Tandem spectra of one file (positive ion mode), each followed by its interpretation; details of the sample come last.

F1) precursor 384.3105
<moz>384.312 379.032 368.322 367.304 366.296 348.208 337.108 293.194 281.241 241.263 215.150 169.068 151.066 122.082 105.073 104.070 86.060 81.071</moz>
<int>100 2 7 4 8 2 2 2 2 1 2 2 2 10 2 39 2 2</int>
<ann>"C22H42NO4+ precursor" "" "" "" "" "" "" "" "" "" "" "" "" "C4H12NO3+" "" "C4H10NO2+" "C4H8NO+" ""</ann>
Result: Composition C22H42NO4+; not identified further. This scan alone may not settle the call. Retention time: 4.6 min.

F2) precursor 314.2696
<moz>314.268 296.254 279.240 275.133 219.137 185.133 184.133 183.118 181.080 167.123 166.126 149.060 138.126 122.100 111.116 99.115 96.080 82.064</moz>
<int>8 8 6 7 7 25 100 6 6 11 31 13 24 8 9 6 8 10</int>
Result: Likely formula C18H35NO3 ([M+H]+, ion C18H36NO3+). Retention time: 5.2 min.

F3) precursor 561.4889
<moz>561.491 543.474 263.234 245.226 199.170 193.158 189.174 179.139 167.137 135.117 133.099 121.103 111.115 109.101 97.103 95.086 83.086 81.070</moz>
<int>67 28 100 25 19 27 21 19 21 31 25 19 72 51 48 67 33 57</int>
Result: Composition C36H65O4+; not identified further. This ion alone may not settle the call. Retention time: 6.5 min.

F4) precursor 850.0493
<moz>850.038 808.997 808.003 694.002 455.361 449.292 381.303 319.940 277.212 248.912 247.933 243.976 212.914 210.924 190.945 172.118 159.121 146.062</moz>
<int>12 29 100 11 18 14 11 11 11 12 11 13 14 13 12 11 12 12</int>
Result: Mass differences fit C3H6 to 808.003. By mass alone: 172.118 C6H14N5O+. Retention time: 7.1 min.

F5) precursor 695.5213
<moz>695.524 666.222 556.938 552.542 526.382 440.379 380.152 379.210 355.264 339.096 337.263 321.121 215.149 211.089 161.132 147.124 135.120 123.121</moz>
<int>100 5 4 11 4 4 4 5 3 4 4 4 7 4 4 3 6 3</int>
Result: Composition C42H72NaO6+; not identified further. This ion alone may not settle the call. Retention time: 8.2 min.
